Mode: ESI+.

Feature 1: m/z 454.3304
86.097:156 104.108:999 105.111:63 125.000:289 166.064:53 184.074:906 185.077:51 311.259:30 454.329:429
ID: Probably LPC O-14:0, C22H48NO6P, as [M+H]+. Estimated probability 0.80. Retention time: 6.1 min.
Fragment ions: 86.097: C5H12N+; 104.108: C5H14NO+; 125.000: C2H6O4P+; 166.064: C5H13NO3P+; 184.074: C5H15NO4P+; 454.329: C22H49NO6P+ (precursor)

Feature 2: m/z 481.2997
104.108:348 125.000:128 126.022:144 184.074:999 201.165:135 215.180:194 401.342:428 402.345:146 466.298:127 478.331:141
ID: Neutral losses: SO3 to 401.342. Fragments with one fitting formula: 104.108 C5H14NO+. Possible markers: 104.108 (choline). Retention time: 6.1 min.

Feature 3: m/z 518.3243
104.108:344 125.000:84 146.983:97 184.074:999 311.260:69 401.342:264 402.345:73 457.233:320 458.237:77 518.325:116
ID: Probably LPC 18:3, C26H48NO7P, as [M+H]+. Estimated probability 0.72. Retention time: 6.1 min.
Fragment ions: 104.108: C5H14NO+; 125.000: C2H6O4P+; 184.074: C5H15NO4P+; 311.260: C19H35O3+; 518.325: C26H49NO7P+ (precursor)

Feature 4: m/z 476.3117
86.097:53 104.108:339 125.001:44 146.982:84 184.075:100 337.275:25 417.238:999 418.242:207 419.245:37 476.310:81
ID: Probably LPC O-14:0, C22H48NO6P, as [M+Na]+. Estimated probability 0.72. Retention time: 6.1 min.
Fragment ions: 86.097: C5H12N+; 104.108: C5H14NO+; 146.982: C2H5NaO4P+; 417.238: C19H39NaO6P+ (C3H9N lost); 476.310: C22H48NNaO6P+ (precursor)

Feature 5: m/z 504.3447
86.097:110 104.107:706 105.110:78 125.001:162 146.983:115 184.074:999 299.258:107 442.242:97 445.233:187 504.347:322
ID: Tentatively the lipid LPC O-18:3 (C26H50NO6P, [M+H]+). Estimated probability 0.52. Retention time: 6.2 min.
Fragment ions: 86.097: C5H12N+; 104.107: C5H14NO+; 125.001: C2H6O4P+; 184.074: C5H15NO4P+; 504.347: C26H51NO6P+ (precursor)

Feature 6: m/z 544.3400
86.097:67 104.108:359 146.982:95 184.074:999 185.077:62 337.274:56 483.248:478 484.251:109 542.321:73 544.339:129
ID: Probably LPC 20:4, C28H50NO7P, as [M+H]+. Estimated probability 0.73. Retention time: 6.3 min.
Fragment ions: 86.097: C5H12N+; 104.108: C5H14NO+; 184.074: C5H15NO4P+; 337.274: C21H37O3+; 544.339: C28H51NO7P+ (precursor)

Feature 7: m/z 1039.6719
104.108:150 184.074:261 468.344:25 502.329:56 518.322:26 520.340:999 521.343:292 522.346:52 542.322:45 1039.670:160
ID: Ion formula probably C52H101N2O14P2+. Much of the strong signal is not assigned to this ion. Retention time: 6.3 min.

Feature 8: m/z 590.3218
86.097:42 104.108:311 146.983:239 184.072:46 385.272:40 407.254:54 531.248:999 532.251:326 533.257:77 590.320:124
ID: Tentatively the lipid LPC 22:6 (C30H50NO7P, [M+Na]+). Estimated probability 0.63. Retention time: 6.4 min.
Fragment ions: 86.097: C5H12N+; 104.108: C5H14NO+; 146.983: C2H5NaO4P+; 407.254: C18H41NaO6P+ (C12H9NO lost); 531.248: C27H41NaO7P+ (C3H9N lost); 590.320: C30H50NNaO7P+ (precursor)

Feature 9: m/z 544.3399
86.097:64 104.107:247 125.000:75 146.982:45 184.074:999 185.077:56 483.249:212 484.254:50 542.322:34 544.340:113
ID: Probably LPC 20:4, C28H50NO7P, as [M+H]+. Estimated probability 0.73. Retention time: 6.4 min.
Fragment ions: 86.097: C5H12N+; 104.107: C5H14NO+; 125.000: C2H6O4P+; 184.074: C5H15NO4P+; 544.340: C28H51NO7P+ (precursor)

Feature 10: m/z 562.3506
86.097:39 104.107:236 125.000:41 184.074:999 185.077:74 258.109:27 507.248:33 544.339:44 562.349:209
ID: Probably PC 20:2, C28H52NO8P, as [M+H]+. Estimated probability 0.81. Retention time: 6.4 min.
Fragment ions: 104.107: C5H14NO+; 125.000: C2H6O4P+; 184.074: C5H15NO4P+; 544.339: C28H51NO7P+ (H2O lost); 562.349: C28H53NO8P+ (precursor)

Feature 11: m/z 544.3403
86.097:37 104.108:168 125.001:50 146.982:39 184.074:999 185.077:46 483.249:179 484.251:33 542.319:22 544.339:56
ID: Probably LPC 20:4, C28H50NO7P, as [M+H]+. Estimated probability 0.73. Retention time: 6.4 min.
Fragment ions: 104.108: C5H14NO+; 125.001: C2H6O4P+; 184.074: C5H15NO4P+; 544.339: C28H51NO7P+ (precursor)

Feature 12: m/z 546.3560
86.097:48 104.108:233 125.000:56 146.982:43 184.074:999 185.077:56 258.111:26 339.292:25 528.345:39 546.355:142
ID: Probably LPC 20:3, C28H52NO7P, as [M+H]+. Estimated probability 0.73. Retention time: 6.5 min.
Fragment ions: 86.097: C5H12N+; 104.108: C5H14NO+; 125.000: C2H6O4P+; 184.074: C5H15NO4P+; 546.355: C28H53NO7P+ (precursor)

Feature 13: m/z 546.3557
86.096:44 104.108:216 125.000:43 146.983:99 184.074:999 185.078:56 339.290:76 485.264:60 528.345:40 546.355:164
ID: Probably LPC 20:3, C28H52NO7P, as [M+H]+. Estimated probability 0.73. Retention time: 6.6 min.
Fragment ions: 86.096: C5H12N+; 104.108: C5H14NO+; 125.000: C2H6O4P+; 184.074: C5H15NO4P+; 339.290: C21H39O3+; 546.355: C28H53NO7P+ (precursor)

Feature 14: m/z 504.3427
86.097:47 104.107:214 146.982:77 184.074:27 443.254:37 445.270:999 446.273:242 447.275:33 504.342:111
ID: Tentatively the lipid LPC O-16:0 (C24H52NO6P, [M+Na]+). Estimated probability 0.62. Retention time: 6.6 min.
Fragment ions: 86.097: C5H12N+; 104.107: C5H14NO+; 146.982: C2H5NaO4P+; 445.270: C21H43NaO6P+ (C3H9N lost); 504.342: C24H52NNaO6P+ (precursor)

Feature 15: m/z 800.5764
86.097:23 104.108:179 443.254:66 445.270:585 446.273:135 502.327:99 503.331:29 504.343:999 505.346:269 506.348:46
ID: Ion formula probably C44H83NO9P+. Retention time: 6.7 min.

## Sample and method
Species: Kyphosus
Mass spectrometer: maXis
Preparation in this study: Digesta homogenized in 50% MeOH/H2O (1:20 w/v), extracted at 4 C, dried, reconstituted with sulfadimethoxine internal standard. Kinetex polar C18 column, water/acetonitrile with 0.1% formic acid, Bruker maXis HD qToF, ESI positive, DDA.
Method: polar C18, ESI positive, DDA, maXis HD
Extract: 50% MeOH/H2O
Gut section: pyloric caeca
Material: gut digesta
Project: Fishgut Samples from Kona June 2019
MassIVE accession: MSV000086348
